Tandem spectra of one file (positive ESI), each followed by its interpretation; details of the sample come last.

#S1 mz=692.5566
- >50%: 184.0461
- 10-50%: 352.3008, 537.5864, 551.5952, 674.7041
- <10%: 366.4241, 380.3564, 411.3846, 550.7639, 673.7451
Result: Tentative composition C38H79NO7P+. Observed at 1159 s.

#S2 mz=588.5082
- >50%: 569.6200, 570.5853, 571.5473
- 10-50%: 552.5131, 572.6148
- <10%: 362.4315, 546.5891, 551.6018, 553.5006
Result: Likely inorganic or metal-containing ion. A better scan would help confirm this. Observed at 1196 s.

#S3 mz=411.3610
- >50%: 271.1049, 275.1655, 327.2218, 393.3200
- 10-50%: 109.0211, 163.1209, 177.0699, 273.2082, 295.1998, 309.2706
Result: Ion formula C29H47O+; adduct and structure open. A better scan would help confirm this. Some main peaks are unassigned, so the spectrum may be mixed. Observed at 1179 s.

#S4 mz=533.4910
- >50%: 97.1006 [C7H13+]
- 10-50%: 95.0849 [C7H11+], 109.1007 [C8H13+], 111.1163 [C8H15+], 121.1007 [C9H13+], 123.1163 [C9H15+], 515.5020
- <10%: 107.0850 [C8H11+], 135.1162 [C10H15+], 137.1320 [C10H17+]
Result: Tentative composition C35H65O3+. Observed at 1133 s.

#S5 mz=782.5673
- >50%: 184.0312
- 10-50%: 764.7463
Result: Probably PC 36:4, C44H80NO8P, as [M+H]+. Observed at 1136 s.

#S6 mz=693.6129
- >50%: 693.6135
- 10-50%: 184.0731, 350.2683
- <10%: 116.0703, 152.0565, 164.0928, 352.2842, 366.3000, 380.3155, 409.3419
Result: Small ions: 164.0928 C7H10N5+, 116.0703 C5H10NO2+. Candidate ion formulas, none certain: C42H81N2O5+ (score 0.50, explains 84%). Observed at 1178 s.

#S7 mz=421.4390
- >50%: 95.0850 [C7H11+], 97.1007 [C7H13+], 109.1008 [C8H13+], 123.1165 [C9H15+]
- 10-50%: 111.1164 [C8H15+], 125.1322 [C9H17+], 137.1322 [C10H17+], 151.1476 [C11H19+], 403.4280 [C29H55+ (loss of H2O)]
- <10%: 99.0800 [C6H11O+]
Result: Likely formula C29H56O ([M+H]+, ion C29H57O+). Observed at 1135 s.
Structure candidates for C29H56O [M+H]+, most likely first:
  nonacos-10-en-2-one, CCCCCCCCCCCCCCCCCCC=CCCCCCCCC(C)=O, p=18%
  none of these, p=82%

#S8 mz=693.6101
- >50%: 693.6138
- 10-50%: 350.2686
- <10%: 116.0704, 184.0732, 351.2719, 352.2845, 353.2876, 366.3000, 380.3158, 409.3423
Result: Small ions: 116.0704 C5H10NO2+. Candidate ion formulas, none certain: C42H81N2O5+ (score 0.17, explains 70%). Observed at 1163 s.

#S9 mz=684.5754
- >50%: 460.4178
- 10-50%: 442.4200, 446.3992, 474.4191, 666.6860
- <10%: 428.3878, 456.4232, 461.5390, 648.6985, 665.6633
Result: Ion formula C40H78NO7+; adduct and structure open. A better scan would help confirm this. Observed at 1181 s.

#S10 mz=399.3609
- >50%: 399.3614 [C28H47O+ (precursor)]
- 10-50%: 97.0643 [C6H9O+], 109.0644 [C7H9O+], 381.3509 [C28H45+ (loss of H2O)]
- <10%: 95.0851 [C7H11+], 109.1007 [C8H13+], 123.0800 [C8H11O+], 149.1320 [C11H17+], 241.1948 [C18H25+ (loss of C10H22O)], 255.2101 [C19H27+ (loss of C9H20O)]
Result: Tentatively campest-4-en-3-one, CC(C)C(C)CCC(C)C1CCC2C3CCC4=CC(=O)CCC4(C)C3CCC12C (C28H46O, [M+H]+). Observed at 1171 s.
Structure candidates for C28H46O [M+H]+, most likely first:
  campest-4-en-3-one, CC(C)C(C)CCC(C)C1CCC2C3CCC4=CC(=O)CCC4(C)C3CCC12C, p=68%
  CCC(C)CCCC(C)C1CCC2C3CCC4=CC(=O)CCC4(C)C3CCC12C, p=3%
  none of these, p=29%

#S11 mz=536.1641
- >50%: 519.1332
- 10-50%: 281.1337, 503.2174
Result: Likely siloxane background ion. A better scan would help confirm this. Observed at 1140 s.

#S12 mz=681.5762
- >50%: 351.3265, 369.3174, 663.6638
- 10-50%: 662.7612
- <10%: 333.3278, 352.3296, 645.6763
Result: Ion formula C40H77N2O6+; adduct and structure open. A better scan would help confirm this. Observed at 1157 s.

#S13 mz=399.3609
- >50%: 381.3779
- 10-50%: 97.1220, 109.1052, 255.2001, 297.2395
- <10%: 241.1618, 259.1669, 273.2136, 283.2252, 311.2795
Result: Ion formula C28H47O+; adduct and structure open. A better scan would help confirm this. Some main peaks are unassigned, so the spectrum may be mixed. Observed at 1171 s.

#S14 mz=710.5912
- >50%: 472.4503 [C32H58NO+], 474.4660 [C32H60NO+]
- 10-50%: 454.4454, 456.4564 [C32H58N+], 473.5098, 692.7622
- <10%: 236.1370, 475.4566, 500.4966, 502.5001
Result: Tentative composition C42H80NO7+. Observed at 1200 s.

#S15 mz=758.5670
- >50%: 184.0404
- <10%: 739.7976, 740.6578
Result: Ion formula C42H81NO8P+; adduct and structure open. A better scan would help confirm this. Observed at 1177 s.

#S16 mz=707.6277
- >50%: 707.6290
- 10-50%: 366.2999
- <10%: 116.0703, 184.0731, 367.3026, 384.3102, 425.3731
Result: Candidate ion formulas, none certain: C43H83N2O5+ (score 0.75, explains 81%). If C43H83N2O5+: fragment formulas: 425.3731 C25H49N2O3+, 384.3102 C22H42NO4+, 366.2999 C22H40NO3+, 116.0703 C5H10NO2+. Observed at 1191 s.

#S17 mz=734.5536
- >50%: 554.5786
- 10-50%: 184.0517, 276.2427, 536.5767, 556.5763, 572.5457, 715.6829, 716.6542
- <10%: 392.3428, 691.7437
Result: Ion formula C43H76NO8+; adduct and structure open. A better scan would help confirm this. Observed at 1127 s.

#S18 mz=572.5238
- >50%: 282.2785 [C18H36NO+], 554.5134 [C34H68NO4+ (loss of H2O)]
- 10-50%: 252.2681 [C17H34N+], 264.2679 [C18H34N+], 265.2519 [C18H33O+], 272.2580 [C16H34NO2+], 300.2890 [C18H38NO2+], 536.5024 [C34H66NO3+ (loss of 2 H2O)]
- <10%: 318.2994 [C18H40NO3+], 518.4926 [C34H64NO2+ (loss of 3 H2O)]
Result: A weak lead: Cer 34:0;O4, C34H69NO5, [M+H]+. Observed at 1165 s.

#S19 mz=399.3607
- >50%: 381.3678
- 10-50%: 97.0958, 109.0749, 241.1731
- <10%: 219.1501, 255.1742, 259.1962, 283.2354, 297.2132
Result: Ion formula C28H47O+; adduct and structure open. A better scan would help confirm this. Some main peaks are unassigned, so the spectrum may be mixed. Observed at 1162 s.

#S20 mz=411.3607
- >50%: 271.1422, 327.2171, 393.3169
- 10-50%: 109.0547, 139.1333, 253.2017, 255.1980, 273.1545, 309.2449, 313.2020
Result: Ion formula C29H47O+; adduct and structure open. A better scan would help confirm this. Some main peaks are unassigned, so the spectrum may be mixed. Observed at 1170 s.

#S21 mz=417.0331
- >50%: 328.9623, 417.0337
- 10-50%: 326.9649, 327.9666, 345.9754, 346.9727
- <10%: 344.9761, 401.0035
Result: Likely inorganic or metal-containing ion. Observed at 1150 s.

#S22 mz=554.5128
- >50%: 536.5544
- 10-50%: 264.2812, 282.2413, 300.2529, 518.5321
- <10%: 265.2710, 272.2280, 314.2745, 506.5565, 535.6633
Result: Ion formula C34H68NO4+; adduct and structure open. A better scan would help confirm this. Some main peaks are unassigned, so the spectrum may be mixed. Observed at 1161 s.

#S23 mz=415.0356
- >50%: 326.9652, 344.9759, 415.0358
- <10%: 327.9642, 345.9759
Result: Likely inorganic or metal-containing ion. Observed at 1152 s.

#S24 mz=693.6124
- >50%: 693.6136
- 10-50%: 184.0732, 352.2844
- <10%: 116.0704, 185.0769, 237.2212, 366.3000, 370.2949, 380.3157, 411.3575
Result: Candidate ion formulas, none certain: C42H81N2O5+ (score 0.79, explains 85%). If C42H81N2O5+: main product ions: 411.3575 C24H47N2O3+, 380.3157 C23H42NO3+, 370.2949 C21H40NO4+, 366.3000 C22H40NO3+, 352.2844 C21H38NO3+, 237.2212 C16H29O+, 116.0704 C5H10NO2+. Observed at 1155 s.

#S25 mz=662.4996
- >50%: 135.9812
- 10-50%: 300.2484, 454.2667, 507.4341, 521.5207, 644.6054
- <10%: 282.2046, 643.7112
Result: Likely inorganic or metal-containing ion. A better scan would help confirm this. Observed at 1180 s.

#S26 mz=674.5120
- >50%: 150.0770, 533.4913 [C35H65O3+ (loss of C2H8NO4P)]
- 10-50%: 95.0850 [C7H11+], 97.1006 [C7H13+], 109.1008 [C8H13+], 111.1164 [C8H15+], 136.0615, 280.2626 [C18H34NO+], 656.4749 [C37H69O7P+•]
- <10%: 123.1164 [C9H15+]
Result: Tentative composition C37H73NO7P+. Likely class: Glycerophospholipids. Observed at 1128 s.

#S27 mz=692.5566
- >50%: 184.0728 [C5H15NO4P+]
Result: A weak lead: PC O-30:0, C38H78NO7P, [M+H]+. Observed at 1159 s.

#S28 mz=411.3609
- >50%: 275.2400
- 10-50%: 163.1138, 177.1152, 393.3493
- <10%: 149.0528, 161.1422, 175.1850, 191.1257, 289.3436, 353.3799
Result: Tentative composition C29H47O+. A better scan would help confirm this. Some main peaks are unassigned, so the spectrum may be mixed. Observed at 1189 s.

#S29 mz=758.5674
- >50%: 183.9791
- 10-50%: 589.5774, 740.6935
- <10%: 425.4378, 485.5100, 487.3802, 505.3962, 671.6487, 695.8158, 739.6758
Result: A weak lead: PC 34:2, C42H80NO8P, [M+H]+. Observed at 1198 s.

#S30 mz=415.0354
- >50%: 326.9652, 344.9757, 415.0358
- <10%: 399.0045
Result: Likely inorganic or metal-containing ion. Observed at 1144 s.

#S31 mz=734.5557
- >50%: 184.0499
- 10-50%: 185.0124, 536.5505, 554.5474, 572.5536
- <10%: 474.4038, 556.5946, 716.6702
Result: Tentative composition C43H76NO8+. A better scan would help confirm this. Some main peaks are unassigned, so the spectrum may be mixed. Observed at 1136 s.

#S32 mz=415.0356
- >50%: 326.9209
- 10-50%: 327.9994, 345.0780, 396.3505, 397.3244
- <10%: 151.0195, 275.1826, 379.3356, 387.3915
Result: Likely inorganic or metal-containing ion. A better scan would help confirm this. Observed at 1153 s.

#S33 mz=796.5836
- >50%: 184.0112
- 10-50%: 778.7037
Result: Tentative composition C45H83NO8P+. Some main peaks are unassigned, so the spectrum may be mixed. Observed at 1178 s.

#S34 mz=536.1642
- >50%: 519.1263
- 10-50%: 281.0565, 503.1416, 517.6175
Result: Likely siloxane background ion. A better scan would help confirm this. Observed at 1158 s.

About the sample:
Source given for the study: soil microbial community
MS platform: LTQ Orbitrap Velos Pro
Preparation in this study: Soil extracted with MPLEx (chloroform/methanol/water); lipid layer analysed by reversed-phase LC-MS/MS (CSH C18, 34 min gradient) on an LTQ Orbitrap Velos Pro, positive mode, HCD and CID.
Material: arid grassland soil
Treatment: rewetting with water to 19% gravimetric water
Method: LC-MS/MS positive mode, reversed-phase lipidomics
Time: 180 min after wet-up
Study: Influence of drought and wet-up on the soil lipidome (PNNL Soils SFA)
